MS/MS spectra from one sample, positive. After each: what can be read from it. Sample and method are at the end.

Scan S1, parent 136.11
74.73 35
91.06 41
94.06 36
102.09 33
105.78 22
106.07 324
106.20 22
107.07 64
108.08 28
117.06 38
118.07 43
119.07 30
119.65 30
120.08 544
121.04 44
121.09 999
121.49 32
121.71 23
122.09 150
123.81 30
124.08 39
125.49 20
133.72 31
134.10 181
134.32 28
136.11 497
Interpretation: Best ion formula, uncertain: C9H14N+. A better scan would help confirm this. Retention time: 714 s.

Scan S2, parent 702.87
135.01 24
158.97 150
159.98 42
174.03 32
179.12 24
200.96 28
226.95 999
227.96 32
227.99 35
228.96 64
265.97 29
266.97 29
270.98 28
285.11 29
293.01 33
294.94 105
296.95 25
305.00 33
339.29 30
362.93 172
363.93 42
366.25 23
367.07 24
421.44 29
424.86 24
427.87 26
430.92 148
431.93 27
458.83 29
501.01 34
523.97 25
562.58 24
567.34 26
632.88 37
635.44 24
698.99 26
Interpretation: Probably not a sample metabolite as such: salt cluster ion, C7H14O21P2Na9+. A better scan would help confirm this. Retention time: 727 s.

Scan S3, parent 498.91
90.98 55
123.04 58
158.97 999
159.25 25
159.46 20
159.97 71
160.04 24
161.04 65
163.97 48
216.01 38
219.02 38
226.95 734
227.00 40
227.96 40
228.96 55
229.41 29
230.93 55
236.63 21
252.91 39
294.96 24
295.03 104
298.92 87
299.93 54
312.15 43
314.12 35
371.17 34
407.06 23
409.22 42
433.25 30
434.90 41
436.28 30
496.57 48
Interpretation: Reads as inorganic or metal-containing ion. A better scan would help confirm this. Retention time: 723 s.

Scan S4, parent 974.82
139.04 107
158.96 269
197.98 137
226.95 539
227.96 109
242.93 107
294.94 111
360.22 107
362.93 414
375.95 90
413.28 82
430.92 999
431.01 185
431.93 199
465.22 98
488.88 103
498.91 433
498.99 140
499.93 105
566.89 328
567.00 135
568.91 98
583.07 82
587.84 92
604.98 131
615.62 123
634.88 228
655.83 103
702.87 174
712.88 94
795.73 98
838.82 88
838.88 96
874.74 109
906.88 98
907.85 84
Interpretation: Best ion formula, uncertain: C63H108NO6+. A better scan would help confirm this. Retention time: 750 s.

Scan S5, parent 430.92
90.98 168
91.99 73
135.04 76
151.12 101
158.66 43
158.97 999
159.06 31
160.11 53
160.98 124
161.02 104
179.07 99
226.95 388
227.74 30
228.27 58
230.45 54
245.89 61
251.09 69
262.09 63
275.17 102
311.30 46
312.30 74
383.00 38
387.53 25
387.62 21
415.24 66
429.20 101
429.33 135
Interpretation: Reads as inorganic or metal-containing ion. A better scan would help confirm this. Retention time: 728 s.

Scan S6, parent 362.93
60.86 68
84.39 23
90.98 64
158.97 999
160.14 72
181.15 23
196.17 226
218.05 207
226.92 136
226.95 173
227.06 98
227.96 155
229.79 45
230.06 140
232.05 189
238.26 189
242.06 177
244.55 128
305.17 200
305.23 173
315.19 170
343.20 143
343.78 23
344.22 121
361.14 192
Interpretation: Reads as inorganic or metal-containing ion. A better scan would help confirm this. Retention time: 718 s.

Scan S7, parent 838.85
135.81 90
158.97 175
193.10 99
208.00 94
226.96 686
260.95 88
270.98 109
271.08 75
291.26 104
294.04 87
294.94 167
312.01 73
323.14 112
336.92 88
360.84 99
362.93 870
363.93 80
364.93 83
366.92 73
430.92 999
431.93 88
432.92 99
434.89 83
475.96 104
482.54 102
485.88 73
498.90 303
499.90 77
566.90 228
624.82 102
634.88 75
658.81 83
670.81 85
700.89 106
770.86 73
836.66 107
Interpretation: Probably not a sample metabolite as such: salt cluster ion, C12H12O24Na13+. A better scan would help confirm this. Retention time: 698 s.

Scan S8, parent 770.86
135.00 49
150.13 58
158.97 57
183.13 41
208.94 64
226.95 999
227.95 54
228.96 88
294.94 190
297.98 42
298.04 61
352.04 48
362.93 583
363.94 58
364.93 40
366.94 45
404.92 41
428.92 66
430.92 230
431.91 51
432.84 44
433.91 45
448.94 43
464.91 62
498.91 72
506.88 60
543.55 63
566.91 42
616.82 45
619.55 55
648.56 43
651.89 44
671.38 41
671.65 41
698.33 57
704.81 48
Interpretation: Probably not a sample metabolite as such: salt cluster ion, C11H7O18F6Na10+. A better scan would help confirm this. Retention time: 715 s.

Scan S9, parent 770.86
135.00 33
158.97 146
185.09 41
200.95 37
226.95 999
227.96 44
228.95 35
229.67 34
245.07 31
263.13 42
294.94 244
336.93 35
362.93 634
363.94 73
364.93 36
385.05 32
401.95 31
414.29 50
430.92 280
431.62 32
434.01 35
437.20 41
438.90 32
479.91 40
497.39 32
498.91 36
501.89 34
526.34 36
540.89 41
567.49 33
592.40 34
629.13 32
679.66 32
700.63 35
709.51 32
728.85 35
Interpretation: Probably not a sample metabolite as such: salt cluster ion, C11H7O18F6Na10+. A better scan would help confirm this. Retention time: 748 s.

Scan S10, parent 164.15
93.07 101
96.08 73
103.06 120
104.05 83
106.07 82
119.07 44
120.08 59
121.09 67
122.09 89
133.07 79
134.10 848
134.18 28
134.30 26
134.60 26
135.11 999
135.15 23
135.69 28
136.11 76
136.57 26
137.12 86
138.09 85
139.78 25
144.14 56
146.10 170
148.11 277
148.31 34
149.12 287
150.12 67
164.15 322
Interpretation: Best ion formula, uncertain: C11H18N+. A better scan would help confirm this. Retention time: 729 s.

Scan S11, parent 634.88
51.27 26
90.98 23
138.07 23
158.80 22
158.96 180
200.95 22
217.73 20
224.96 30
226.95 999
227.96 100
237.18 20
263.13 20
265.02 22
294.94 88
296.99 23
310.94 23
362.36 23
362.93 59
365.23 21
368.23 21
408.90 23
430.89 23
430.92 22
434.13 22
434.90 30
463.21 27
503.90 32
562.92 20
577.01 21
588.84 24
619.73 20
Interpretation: Reads as inorganic or metal-containing ion. A better scan would help confirm this. Retention time: 747 s.

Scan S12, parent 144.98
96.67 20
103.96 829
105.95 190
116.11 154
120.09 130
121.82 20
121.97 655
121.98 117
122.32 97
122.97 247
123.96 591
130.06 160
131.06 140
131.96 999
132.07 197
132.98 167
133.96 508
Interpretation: Best ion formula, uncertain: C5H2N2NaS+. This spectrum alone may not be enough to confirm it. Retention time: 704 s.

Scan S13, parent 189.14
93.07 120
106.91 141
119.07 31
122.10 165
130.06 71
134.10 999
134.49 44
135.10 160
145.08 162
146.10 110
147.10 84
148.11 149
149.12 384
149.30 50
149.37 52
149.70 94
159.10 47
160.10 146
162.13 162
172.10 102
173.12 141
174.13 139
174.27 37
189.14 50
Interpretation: The ion is C12H17N2+. A better scan would help confirm this. Retention time: 732 s.

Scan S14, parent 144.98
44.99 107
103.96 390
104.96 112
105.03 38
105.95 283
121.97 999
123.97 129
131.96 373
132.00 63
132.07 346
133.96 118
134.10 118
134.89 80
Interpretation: Best ion formula, uncertain: C5H2N2NaS+. This spectrum alone may not be enough to confirm it. Retention time: 738 s.

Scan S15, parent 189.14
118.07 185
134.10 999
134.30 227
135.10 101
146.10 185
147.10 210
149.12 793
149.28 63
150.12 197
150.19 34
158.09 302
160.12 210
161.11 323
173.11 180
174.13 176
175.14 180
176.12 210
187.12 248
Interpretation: The ion is C12H17N2+. A better scan would help confirm this. Retention time: 698 s.

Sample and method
Mass spectrometer: maXis
Run type: blank
Dataset: CF sinusitis samples
Keywords: cystic fibrosis, sinusitis, sputum
